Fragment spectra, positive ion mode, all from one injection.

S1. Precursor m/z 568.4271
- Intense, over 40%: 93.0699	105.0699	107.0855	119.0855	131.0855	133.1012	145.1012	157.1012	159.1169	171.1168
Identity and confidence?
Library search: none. Formula candidates: C36H59NO2P+ 0.12. Fragments with one fitting formula: 157.1012 C12H13+, 145.1012 C11H13+, 133.1012 C10H13+, 119.0855 C9H11+, 105.0699 C8H9+. Retention 5.9 min.

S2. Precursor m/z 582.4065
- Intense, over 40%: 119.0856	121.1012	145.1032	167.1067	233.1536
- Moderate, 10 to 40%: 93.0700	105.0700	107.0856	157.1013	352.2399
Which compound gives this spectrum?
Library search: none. No formula scored well. Fragments with one fitting formula: 157.1013 C12H13+, 119.0856 C9H11+, 107.0856 C8H11+, 105.0700 C8H9+, 93.0700 C7H9+. Retention 6.0 min.

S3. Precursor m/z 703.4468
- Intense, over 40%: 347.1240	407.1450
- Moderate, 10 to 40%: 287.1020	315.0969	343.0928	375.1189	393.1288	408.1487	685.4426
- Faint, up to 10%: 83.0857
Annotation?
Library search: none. No formula scored well. Fragments with one fitting formula: 83.0857 C6H11+. Retention 5.9 min.

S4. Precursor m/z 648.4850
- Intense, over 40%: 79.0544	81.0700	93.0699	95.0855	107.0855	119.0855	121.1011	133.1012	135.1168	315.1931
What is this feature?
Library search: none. Formula candidates: C38H66NO7+ 0.46. Fragments with one fitting formula: 107.0855 C8H11+, 95.0855 C7H11+, 93.0699 C7H9+, 81.0700 C6H9+, 79.0544 C6H7+. Retention 6.1 min.

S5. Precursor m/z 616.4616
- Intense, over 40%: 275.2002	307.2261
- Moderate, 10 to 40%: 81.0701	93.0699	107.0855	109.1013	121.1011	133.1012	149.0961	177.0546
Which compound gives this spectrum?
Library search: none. Formula candidates: C34H66NO6S+ 0.27. Fragments with one fitting formula: 149.0961 C10H13O+, 133.1012 C10H13+, 109.1013 C8H13+, 107.0855 C8H11+, 81.0701 C6H9+. Retention 5.9 min.

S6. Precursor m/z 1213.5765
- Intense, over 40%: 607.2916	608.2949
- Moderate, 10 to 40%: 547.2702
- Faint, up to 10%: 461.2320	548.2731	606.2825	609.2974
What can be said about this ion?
Tentative composition C72H77N8O10+. Some main peaks are unassigned, so the spectrum may be mixed. Retention 5.9 min.

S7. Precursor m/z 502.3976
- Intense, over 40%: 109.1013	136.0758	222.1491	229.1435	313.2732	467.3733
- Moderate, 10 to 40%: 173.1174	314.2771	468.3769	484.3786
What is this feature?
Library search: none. No formula scored well. Fragments with one fitting formula: 173.1174 C9H17O3+, 136.0758 C8H10NO+, 109.1013 C8H13+. Retention 5.9 min.

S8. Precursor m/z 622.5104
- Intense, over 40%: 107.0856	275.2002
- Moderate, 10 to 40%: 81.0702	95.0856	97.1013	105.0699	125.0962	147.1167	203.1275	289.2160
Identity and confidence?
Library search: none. No formula scored well. Fragments with one fitting formula: 125.0962 C8H13O+, 107.0856 C8H11+, 97.1013 C7H13+, 95.0856 C7H11+, 81.0702 C6H9+. Retention 6.0 min.

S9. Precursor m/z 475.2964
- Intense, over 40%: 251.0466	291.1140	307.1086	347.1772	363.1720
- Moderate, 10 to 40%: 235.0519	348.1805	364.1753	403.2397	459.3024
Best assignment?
Likely formula C28H43O4P ([M+H]+, ion C28H44O4P+). A better scan would help confirm this. Confidence 0.75. Retention 6.0 min.

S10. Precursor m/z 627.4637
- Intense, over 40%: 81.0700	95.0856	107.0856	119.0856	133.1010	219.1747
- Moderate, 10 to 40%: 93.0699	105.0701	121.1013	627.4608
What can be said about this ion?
Tentative composition C39H63O6+. A better scan would help confirm this. Confidence 0.57. Retention 6.0 min.

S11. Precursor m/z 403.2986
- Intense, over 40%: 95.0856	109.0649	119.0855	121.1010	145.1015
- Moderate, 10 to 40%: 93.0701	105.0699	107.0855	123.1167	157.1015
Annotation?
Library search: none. Formula candidates: C29H39O+ 0.42; C21H43N2O3S+ 0.12. Fragments with one fitting formula: 157.1015 C12H13+, 145.1015 C11H13+, 119.0855 C9H11+, 109.0649 C7H9O+, 95.0856 C7H11+. Retention 6.1 min.

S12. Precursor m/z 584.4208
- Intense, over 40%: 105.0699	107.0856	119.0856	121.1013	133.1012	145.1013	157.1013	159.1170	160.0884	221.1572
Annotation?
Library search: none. No formula scored well. Fragments with one fitting formula: 157.1013 C12H13+, 145.1013 C11H13+, 133.1012 C10H13+, 119.0856 C9H11+, 105.0699 C8H9+. Retention 5.9 min.

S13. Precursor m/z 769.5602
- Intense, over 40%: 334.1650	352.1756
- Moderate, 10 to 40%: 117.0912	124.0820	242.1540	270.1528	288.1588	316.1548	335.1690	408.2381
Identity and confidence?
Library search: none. No formula scored well. Fragments with one fitting formula: 117.0912 C6H13O2+. Retention 6.1 min.

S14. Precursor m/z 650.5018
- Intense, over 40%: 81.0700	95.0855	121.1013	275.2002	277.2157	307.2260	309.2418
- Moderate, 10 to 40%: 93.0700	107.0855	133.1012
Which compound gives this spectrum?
Tentative composition C38H68NO7+. A better scan would help confirm this. Confidence 0.63. Retention 6.0 min.

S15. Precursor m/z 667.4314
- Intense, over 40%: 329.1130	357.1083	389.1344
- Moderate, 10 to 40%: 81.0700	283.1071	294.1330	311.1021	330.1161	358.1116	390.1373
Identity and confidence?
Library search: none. No formula scored well. Fragments with one fitting formula: 81.0700 C6H9+. Retention 6.1 min.

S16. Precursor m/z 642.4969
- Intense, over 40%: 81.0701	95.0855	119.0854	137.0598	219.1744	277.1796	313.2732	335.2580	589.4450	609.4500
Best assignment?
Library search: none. Formula candidates: C36H68NO8+ 0.09. Fragments with one fitting formula: 119.0854 C9H11+, 95.0855 C7H11+, 81.0701 C6H9+. Retention 6.0 min.

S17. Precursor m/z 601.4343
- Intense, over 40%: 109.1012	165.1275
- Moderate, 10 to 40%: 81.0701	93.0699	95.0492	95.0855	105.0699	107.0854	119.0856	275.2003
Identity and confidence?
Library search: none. No formula scored well. Fragments with one fitting formula: 165.1275 C11H17O+, 109.1012 C8H13+, 107.0854 C8H11+, 95.0492 C6H7O+, 93.0699 C7H9+. Retention 6.0 min.

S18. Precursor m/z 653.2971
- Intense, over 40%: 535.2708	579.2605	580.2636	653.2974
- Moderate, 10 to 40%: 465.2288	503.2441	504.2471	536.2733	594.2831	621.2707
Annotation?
Fragment formulas: 621.2707 C36H37N4O6+, 579.2605 C34H35N4O5+. Likely formula C37H40N4O7 ([M+H]+, ion C37H41N4O7+). Confidence 0.77. Retention 6.0 min.
Chance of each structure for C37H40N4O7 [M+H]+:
C=Cc1c2[nH]c(c1C)C=C1N=C(C(=C(O)C(=O)OC)C3=NC(=CC4=NC(=C2)C(C)=C4CC)C(C)=C3C(=O)OC)C(CCC(=O)OC)C1C, p=13%
other, p=87%

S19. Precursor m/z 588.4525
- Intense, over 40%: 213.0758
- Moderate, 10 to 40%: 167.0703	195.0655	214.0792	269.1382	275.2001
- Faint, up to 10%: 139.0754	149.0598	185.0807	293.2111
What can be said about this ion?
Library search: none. No formula scored well. Retention 6.1 min.

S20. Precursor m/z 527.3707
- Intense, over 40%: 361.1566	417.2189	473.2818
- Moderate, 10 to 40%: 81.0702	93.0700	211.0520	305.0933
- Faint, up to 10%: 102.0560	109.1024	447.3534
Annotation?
Tentative composition C33H51O5+. A better scan would help confirm this. Some main peaks are unassigned, so the spectrum may be mixed. Retention 5.9 min.

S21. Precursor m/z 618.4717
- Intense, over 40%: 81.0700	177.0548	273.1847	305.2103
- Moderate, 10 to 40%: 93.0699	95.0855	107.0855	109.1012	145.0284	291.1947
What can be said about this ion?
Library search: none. No formula scored well. Fragments with one fitting formula: 109.1012 C8H13+, 107.0855 C8H11+, 95.0855 C7H11+, 93.0699 C7H9+, 81.0700 C6H9+. Retention 6.1 min.

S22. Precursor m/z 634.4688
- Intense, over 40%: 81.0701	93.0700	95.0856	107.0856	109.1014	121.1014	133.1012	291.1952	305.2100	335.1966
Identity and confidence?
Tentative composition C37H64NO7+. This ion alone may not settle the call. Confidence 0.62. Retention 6.0 min.

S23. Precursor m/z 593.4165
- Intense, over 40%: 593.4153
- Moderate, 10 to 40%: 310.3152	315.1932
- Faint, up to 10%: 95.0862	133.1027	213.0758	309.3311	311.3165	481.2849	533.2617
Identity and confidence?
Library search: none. No formula scored well. Fragments with one fitting formula: 95.0862 C7H11+. Retention 6.1 min.

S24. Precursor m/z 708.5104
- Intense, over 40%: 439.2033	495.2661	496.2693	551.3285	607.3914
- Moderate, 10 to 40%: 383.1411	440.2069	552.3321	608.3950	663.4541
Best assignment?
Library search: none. Formula candidates: C37H76NO7P2+ 0.16. Neutral losses: C2H7N to 663.4541. Retention 5.9 min.

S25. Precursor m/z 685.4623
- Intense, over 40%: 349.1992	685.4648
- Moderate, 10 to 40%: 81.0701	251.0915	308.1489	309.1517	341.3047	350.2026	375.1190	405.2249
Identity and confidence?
Tentative composition C39H66NaO8+. This ion alone may not settle the call. Retention 6.1 min.

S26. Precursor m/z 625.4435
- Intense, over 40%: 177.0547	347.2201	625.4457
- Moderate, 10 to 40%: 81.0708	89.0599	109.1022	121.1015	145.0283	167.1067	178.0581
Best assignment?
Likely formula C37H62O6 ([M+Na]+, ion C37H62NaO6+). Confidence 0.70. Retention 5.9 min.

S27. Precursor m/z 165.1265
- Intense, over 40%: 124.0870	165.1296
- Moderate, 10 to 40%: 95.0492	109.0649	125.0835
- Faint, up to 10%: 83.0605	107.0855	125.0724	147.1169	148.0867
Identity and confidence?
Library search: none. No formula scored well. Neutral losses: C4H8 to 109.0649. Fragments with one fitting formula: 147.1169 C11H15+, 124.0870 C6H10N3+, 109.0649 C7H9O+, 107.0855 C8H11+, 95.0492 C6H7O+. Retention 6.0 min.

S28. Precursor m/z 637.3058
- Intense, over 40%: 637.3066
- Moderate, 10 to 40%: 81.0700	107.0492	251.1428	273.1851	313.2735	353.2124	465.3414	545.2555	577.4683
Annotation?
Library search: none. No formula scored well. Fragments with one fitting formula: 107.0492 C7H7O+, 81.0700 C6H9+. Retention 6.0 min.

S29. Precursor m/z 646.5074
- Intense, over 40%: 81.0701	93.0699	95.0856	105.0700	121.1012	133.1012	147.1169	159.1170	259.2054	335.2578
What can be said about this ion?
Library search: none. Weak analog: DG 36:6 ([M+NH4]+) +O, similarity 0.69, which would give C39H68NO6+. Formula candidates: C39H68NO6+ 0.10; C36H72NO6S+ 0.08. Fragments with one fitting formula: 147.1169 C11H15+, 133.1012 C10H13+, 95.0856 C7H11+, 93.0699 C7H9+, 81.0701 C6H9+. Retention 6.0 min.

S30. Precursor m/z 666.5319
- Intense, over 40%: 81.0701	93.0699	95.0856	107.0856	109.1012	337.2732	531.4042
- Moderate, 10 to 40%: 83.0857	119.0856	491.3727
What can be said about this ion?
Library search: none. No formula scored well. Fragments with one fitting formula: 109.1012 C8H13+, 107.0856 C8H11+, 95.0856 C7H11+, 93.0699 C7H9+, 81.0701 C6H9+. Retention 6.1 min.

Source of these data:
Source: Zea mays with Bacillus subtilis
Mass spectrometer: Q-Exactive
Preparation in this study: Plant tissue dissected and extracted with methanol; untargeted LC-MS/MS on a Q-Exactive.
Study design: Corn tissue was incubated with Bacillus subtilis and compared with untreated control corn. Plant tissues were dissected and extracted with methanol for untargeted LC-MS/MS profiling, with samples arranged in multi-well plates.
Treatment: Bacillus subtilis inoculation
Extract: methanol
Material: corn plant tissue
Study: Corn-Bacillus Interaction V
Accession: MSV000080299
